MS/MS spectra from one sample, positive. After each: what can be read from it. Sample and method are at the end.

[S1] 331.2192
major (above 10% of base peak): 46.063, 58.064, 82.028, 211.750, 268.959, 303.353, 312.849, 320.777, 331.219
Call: Low-mass fragments fit 58.064 C3H8N+, 46.063 C2H8N+. Tentative formulas, best first: C16H31N2O5+ 0.26. RT 20.3 min. CE 20.

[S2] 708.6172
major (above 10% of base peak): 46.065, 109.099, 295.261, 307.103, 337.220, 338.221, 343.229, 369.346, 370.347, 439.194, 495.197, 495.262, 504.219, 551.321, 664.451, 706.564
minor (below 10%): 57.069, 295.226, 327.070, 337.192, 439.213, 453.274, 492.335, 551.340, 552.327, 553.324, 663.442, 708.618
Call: Low-mass fragments fit 57.069 C4H9+, 46.065 C2H8N+. The spectrum may be mixed. RT 20.3 min. CE 20.

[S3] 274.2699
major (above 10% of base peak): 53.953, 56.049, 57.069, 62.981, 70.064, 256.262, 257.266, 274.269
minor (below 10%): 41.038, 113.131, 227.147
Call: Precursor loses H2O to 256.262. Low-mass fragments fit 113.131 C8H17+, 70.064 C4H8N+, 57.069 C4H9+, 56.049 C3H6N+, 41.038 C3H5+. RT 20.3 min. CE 20.

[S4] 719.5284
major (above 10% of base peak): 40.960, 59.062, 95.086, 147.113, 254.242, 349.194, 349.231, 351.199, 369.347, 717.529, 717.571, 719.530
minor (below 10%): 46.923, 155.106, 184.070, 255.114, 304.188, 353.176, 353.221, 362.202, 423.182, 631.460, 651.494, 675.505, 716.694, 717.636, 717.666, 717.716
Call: Low-mass fragments fit 95.086 C7H11+, 59.062 C2H7N2+. RT 20.3 min. CE 20.

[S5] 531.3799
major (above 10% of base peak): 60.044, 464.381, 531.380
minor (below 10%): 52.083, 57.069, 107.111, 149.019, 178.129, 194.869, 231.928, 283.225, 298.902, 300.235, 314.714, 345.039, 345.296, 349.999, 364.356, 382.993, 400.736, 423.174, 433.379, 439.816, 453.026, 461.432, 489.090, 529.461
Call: Low-mass fragments fit 60.044 C2H6NO+, 57.069 C4H9+. Tentative formulas, best first: C28H55N2O5S+ 0.09. RT 20.3 min. CE 20.

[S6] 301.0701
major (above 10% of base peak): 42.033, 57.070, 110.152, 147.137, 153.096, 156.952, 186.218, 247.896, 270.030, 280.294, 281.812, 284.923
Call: Precursor loses CH5N to 270.030. Low-mass fragments fit 57.070 C4H9+, 42.033 C2H4N+. RT 20.3 min. CE 20.

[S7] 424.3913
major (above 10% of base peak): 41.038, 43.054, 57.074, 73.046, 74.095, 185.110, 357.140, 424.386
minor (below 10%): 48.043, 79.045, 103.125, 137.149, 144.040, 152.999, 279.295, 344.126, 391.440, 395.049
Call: Low-mass fragments fit 74.095 C4H12N+, 43.054 C3H7+, 41.038 C3H5+. RT 20.3 min. CE 20.

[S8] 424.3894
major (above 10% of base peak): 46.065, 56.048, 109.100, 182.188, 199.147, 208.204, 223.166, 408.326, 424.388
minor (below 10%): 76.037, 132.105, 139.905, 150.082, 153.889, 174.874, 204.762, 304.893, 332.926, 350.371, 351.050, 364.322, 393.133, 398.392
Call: Tentative formulas, best first: C30H50N+ 0.70. The first would be C30H49N as [M+H]+. Under C30H50N+: assigned ions: 208.204 C14H26N+, 199.147 C15H19+, 182.188 C12H24N+, 109.100 C8H13+, 56.048 C3H6N+, 46.065 C2H8N+. RT 20.3 min. CE 20.

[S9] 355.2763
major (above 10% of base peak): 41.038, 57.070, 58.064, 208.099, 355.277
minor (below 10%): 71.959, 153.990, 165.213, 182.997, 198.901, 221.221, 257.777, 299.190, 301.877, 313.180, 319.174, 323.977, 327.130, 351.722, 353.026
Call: Low-mass fragments fit 58.064 C3H8N+, 57.070 C4H9+, 41.038 C3H5+. RT 20.3 min. CE 20.

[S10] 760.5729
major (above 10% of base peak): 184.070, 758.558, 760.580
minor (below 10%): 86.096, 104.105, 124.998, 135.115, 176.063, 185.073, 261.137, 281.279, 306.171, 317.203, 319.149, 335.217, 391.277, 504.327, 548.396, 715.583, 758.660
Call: Likely the lipid PC 34:2 (C42H80NO8P, [M+H]+). What was isolated is the M+2 isotope of that ion. Confidence 0.77. RT 20.3 min. CE 20.

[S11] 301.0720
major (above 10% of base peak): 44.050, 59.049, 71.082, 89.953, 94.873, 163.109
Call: Low-mass fragments fit 59.049 C3H7O+, 44.050 C2H6N+. RT 20.3 min. CE 20.

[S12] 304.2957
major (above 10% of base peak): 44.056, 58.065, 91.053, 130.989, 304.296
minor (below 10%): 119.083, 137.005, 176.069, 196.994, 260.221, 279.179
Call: [M]+ of C21H38N; a weak lead is Benzododecinium, CCCCCCCCCCCC[N+](C)(C)Cc1ccccc1 or something close to it. Confidence 0.69. RT 20.3 min. CE 20.
Candidates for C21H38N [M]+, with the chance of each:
- Benzododecinium, CCCCCCCCCCCC[N+](C)(C)Cc1ccccc1 0.69
- none of these 0.31
Fragment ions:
- 304.296 = precursor
- 91.053 = C7H7+
- 58.065 = C3H8N+

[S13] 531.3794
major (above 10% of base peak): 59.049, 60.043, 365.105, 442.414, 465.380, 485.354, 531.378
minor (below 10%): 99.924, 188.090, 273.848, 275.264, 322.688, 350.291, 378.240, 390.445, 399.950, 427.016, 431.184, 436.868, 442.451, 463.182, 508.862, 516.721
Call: Low-mass fragments fit 60.043 C2H6NO+, 59.049 C3H7O+. RT 20.3 min. CE 20.

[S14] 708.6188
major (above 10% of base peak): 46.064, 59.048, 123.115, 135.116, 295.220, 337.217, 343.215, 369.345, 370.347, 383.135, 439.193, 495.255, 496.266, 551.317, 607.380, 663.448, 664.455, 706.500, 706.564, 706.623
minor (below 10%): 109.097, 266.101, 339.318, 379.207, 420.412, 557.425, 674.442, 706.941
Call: Low-mass fragments fit 59.048 C3H7O+, 46.064 C2H8N+. RT 20.3 min. CE 20.

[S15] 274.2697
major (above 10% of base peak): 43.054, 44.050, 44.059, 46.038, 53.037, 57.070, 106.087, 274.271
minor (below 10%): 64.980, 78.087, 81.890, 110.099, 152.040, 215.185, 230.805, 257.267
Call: Ion formula C16H36NO2+; adduct and structure open. A better scan would help confirm this. Confidence 0.98. RT 20.3 min. CE 20.
Fragment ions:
- 274.271 = precursor
- 57.070 = C4H9+
- 53.037 = C4H5+
- 43.054 = C3H7+

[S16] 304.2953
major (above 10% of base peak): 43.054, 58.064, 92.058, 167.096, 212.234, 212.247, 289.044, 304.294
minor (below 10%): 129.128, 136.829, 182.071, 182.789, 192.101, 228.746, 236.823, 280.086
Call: Low-mass fragments fit 58.064 C3H8N+, 43.054 C3H7+. RT 20.3 min. CE 20.

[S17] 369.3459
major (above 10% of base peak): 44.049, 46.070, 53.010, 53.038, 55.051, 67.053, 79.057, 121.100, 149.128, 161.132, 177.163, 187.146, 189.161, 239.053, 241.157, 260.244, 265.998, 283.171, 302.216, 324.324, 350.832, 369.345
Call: Ion formula C27H45+; adduct and structure open. A better scan would help confirm this. The spectrum may be mixed. RT 20.3 min. CE 20.

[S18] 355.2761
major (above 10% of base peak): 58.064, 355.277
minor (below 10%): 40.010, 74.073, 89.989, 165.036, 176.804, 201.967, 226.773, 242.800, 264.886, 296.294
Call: Tentative formulas, best first: C20H39N2OS+ 0.64. The first would be C20H38N2OS as [M+H]+. Under C20H39N2OS+: fragments: 296.294 C19H38NO+, 165.036 C9H9OS+, 58.064 C3H8N+. RT 20.3 min. CE 20.

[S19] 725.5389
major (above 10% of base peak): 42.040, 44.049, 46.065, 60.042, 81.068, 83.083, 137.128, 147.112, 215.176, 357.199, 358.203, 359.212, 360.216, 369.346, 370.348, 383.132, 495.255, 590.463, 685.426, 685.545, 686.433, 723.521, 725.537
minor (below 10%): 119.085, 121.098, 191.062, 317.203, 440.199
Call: Low-mass fragments fit 46.065 C2H8N+, 44.049 C2H6N+. RT 20.3 min. CE 20.

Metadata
Sample origin: Homo sapiens
Instrument: Bruker TIMS tof MS
Preparation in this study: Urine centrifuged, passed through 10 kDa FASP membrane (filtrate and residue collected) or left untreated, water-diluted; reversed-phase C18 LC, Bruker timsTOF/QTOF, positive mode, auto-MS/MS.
Material: urine
Extract: untreated raw urine
Run details: factor: Metabolite peak Area; chromatography: Reversed phase; Bruker Intensity Solo 1.8 C18-2 (2.1 × 100 mm 1.8 μm 90 Å)
Data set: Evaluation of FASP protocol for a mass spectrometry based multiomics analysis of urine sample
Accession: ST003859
